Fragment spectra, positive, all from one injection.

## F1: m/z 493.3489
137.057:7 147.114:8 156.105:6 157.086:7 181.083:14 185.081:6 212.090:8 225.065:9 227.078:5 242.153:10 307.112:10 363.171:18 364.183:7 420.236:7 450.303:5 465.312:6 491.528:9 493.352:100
By mass alone: 157.086 C8H13O3+. No formula scored well. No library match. It comes off at 9.6 min.

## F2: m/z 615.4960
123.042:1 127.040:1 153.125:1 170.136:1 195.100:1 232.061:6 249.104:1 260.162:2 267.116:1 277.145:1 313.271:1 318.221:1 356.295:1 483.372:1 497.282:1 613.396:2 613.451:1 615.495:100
By mass alone: 127.040 C6H7O3+. No formula scored well. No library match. It comes off at 9.1 min.

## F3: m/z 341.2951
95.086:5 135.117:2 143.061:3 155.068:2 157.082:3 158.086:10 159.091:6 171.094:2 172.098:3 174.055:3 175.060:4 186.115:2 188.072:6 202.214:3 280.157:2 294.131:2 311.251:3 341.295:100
By mass alone: 159.091 C10H11N2+, 135.117 C10H15+, 95.086 C7H11+. No formula scored well. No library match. It comes off at 10.3 min.

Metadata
Organism or sample type: Pseudomonas aeruginosa
Instrument: impact
Medium: Romling artificial sputum medium
Setting: static 24-well plate, 37 C
Time: 72 h
Strain: PAO1
Porcine gastric mucin % w/v: 0.5
Dataset: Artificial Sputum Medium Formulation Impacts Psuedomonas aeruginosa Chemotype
Tags: artificial sputum medium, ASM, Biofilm
Repository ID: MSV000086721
